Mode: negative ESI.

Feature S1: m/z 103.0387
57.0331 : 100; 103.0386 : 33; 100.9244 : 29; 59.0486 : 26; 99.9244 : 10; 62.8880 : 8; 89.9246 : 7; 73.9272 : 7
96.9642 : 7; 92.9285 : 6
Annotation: Precursor loses CH2O2 to 57.0331. The spectrum may be mixed. tR 20.0 min. Collision energy 21.5.

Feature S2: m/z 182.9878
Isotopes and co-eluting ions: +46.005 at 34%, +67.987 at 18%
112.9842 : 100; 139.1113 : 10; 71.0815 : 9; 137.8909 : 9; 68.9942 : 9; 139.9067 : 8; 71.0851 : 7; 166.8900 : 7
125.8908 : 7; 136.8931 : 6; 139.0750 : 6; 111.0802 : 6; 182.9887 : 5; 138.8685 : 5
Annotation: Reads as inorganic or metal-containing ion. Estimated probability 0.80. tR 20.0 min. Collision energy 21.5.

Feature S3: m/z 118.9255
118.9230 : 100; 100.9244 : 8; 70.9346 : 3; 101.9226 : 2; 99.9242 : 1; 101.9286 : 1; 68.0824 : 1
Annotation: Reads as inorganic or metal-containing ion. Estimated probability 0.80. tR 20.0 min. Collision energy 21.5.

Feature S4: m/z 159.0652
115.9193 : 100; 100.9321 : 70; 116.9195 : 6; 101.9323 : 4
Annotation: Reads as inorganic or metal-containing ion. Estimated probability 0.80. The spectrum may be mixed. tR 20.0 min. Collision energy 21.5.

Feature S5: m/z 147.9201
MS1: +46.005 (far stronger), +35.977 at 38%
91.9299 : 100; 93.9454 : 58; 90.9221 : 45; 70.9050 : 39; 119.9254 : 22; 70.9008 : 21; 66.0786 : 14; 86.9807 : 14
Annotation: Reads as inorganic or metal-containing ion. Estimated probability 0.80. tR 20.0 min. Collision energy 21.5.

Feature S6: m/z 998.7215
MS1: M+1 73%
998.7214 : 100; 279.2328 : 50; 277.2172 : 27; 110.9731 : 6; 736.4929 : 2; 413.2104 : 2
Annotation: C59H101NO9P-; most likely C59H102NO9P as [M-H]-. No structure assigned. Estimated probability 0.97. tR 20.0 min. Collision energy 21.5.
Chance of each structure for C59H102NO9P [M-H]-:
CCC=CCC=CCC=CCCCCCCCC(=O)OC(COC(=O)CCCCCCCC=CCC=CCCCCC)COP(=O)(O)OCCNC(=O)CCCCCCCC=CCC=CCCCCC (0.30)
something else (0.70)
Peak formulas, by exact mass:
277.2172 = C18H29O2-
279.2328 = C18H31O2-
413.2104 = C21H34O6P-
736.4929 = C41H71NO8P-
998.7214 = C59H101NO9P- precursor

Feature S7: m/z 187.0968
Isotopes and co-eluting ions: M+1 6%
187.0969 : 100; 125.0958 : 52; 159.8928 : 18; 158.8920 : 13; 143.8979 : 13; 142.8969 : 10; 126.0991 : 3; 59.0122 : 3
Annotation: Reads as inorganic or metal-containing ion. This scan alone may not settle the call. Estimated probability 0.78. tR 20.1 min. Collision energy 21.5.

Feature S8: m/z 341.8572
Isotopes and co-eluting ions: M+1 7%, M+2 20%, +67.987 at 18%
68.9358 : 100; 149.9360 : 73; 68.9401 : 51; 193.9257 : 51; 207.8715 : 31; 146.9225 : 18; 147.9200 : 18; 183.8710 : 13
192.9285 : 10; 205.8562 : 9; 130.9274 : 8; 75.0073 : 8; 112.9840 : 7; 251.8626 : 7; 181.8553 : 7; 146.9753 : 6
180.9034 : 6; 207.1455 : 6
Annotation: Reads as inorganic or metal-containing ion. Estimated probability 0.80. tR 20.1 min. Collision energy 21.5.

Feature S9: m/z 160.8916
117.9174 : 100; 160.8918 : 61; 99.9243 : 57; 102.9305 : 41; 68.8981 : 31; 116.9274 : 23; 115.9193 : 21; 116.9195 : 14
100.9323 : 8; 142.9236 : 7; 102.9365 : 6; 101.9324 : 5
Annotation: Reads as inorganic or metal-containing ion. Estimated probability 0.80. The spectrum may be mixed. tR 20.1 min. Collision energy 21.5.

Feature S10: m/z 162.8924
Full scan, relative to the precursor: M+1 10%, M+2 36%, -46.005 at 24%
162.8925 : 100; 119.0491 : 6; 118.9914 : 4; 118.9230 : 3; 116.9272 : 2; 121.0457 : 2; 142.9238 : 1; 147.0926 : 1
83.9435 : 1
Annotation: Reads as inorganic or metal-containing ion. This scan alone may not settle the call. Estimated probability 0.78. tR 20.1 min. Collision energy 21.5.

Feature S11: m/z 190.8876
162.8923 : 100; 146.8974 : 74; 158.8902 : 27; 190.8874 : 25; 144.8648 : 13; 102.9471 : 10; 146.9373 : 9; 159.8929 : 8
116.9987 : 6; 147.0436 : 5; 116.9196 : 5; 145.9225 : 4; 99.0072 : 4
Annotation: Reads as inorganic or metal-containing ion. Estimated probability 0.80. tR 20.1 min. Collision energy 21.5.

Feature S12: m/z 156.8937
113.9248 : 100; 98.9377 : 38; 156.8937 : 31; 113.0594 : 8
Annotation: Reads as inorganic or metal-containing ion. Estimated probability 0.80. The spectrum may be mixed. tR 20.1 min. Collision energy 21.5.

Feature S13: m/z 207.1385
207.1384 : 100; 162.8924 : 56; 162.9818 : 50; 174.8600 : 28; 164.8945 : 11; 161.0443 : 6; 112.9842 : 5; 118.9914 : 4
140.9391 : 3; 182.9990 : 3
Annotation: Reads as inorganic or metal-containing ion. Estimated probability 0.80. The spectrum may be mixed. tR 20.1 min. Collision energy 21.5.

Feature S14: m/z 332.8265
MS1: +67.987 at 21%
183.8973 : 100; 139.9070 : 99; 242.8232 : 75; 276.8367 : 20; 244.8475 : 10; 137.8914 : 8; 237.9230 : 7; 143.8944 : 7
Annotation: Reads as inorganic or metal-containing ion. Estimated probability 0.80. tR 20.1 min. Collision energy 21.5.

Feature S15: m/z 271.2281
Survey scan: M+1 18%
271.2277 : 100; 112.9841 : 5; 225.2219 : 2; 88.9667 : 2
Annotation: Best ion formula, uncertain: C16H31O3-. tR 20.1 min. Collision energy 21.5.

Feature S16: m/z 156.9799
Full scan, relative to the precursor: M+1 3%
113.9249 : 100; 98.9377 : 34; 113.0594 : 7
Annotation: Reads as inorganic or metal-containing ion. Estimated probability 0.80. tR 20.2 min. Collision energy 21.5.

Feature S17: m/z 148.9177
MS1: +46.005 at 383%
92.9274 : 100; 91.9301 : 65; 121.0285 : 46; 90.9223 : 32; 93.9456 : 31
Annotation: Reads as inorganic or metal-containing ion. This scan alone may not settle the call. Estimated probability 0.78. tR 20.2 min. Collision energy 21.5.

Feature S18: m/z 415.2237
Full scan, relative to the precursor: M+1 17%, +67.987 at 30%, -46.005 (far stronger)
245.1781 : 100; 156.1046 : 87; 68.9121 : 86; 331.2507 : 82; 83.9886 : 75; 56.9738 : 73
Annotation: Best ion formula, uncertain: C23H31N2O5-. Another ion of the same compound would help confirm this. Some main peaks are unassigned, so the spectrum may be mixed. tR 20.2 min. Collision energy 21.5.

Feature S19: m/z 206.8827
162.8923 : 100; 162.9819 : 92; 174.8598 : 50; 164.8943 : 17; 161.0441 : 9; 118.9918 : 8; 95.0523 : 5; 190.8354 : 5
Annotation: Reads as inorganic or metal-containing ion. Estimated probability 0.80. The spectrum may be mixed. tR 20.2 min. Collision energy 21.5.

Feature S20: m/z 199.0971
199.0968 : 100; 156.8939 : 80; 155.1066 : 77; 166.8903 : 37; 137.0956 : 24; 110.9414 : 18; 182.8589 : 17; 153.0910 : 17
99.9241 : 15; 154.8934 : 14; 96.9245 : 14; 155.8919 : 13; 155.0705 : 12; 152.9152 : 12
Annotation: Precursor loses CO2 to 155.1066. The spectrum may be mixed. tR 20.2 min. Collision energy 21.5.

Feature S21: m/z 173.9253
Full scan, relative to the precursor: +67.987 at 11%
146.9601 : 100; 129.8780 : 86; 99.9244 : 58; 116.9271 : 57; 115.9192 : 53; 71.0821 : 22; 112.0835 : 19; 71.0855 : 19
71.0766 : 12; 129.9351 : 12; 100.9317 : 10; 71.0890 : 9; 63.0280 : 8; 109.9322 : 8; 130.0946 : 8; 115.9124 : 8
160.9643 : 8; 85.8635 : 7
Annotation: Reads as inorganic or metal-containing ion. Estimated probability 0.80. tR 20.2 min. Collision energy 21.5.

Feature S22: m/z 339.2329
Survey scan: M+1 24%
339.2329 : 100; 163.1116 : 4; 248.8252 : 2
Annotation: [M-H]- of C23H32O2, probably 2,2`-Methylenebis(6-tert-butyl-p-cresol), Cc1cc(Cc2cc(C)cc(C(C)(C)C)c2O)c(O)c(C(C)(C)C)c1. tR 20.2 min. Collision energy 21.5.

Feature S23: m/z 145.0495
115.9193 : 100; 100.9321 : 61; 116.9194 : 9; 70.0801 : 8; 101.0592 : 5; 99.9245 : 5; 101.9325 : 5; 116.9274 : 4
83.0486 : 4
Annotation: Reads as inorganic or metal-containing ion. Estimated probability 0.80. The spectrum may be mixed. tR 20.2 min. Collision energy 21.5.

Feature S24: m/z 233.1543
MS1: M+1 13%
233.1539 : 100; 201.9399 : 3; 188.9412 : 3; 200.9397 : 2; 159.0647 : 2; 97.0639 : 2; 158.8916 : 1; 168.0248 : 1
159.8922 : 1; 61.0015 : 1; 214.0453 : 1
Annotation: Reads as inorganic or metal-containing ion. This scan alone may not settle the call. Estimated probability 0.78. tR 20.2 min. Collision energy 21.5.

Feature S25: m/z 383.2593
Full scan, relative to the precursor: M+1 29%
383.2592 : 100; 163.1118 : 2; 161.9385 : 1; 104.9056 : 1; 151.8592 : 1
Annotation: Composition C25H35O3-; not identified further. This scan alone may not settle the call. tR 20.2 min. Collision energy 21.5.

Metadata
Species: Solanum lycopersicum
Acquired on: Thermo Q Exactive Plus Orbitrap
Preparation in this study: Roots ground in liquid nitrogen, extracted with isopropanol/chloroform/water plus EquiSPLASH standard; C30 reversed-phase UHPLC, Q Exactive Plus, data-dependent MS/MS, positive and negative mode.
Method: C30 reversed phase, negative mode
Strain: Moneymaker
Extract: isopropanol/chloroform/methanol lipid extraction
Treatment: control (no waterlogging)
Material: roots
Dataset: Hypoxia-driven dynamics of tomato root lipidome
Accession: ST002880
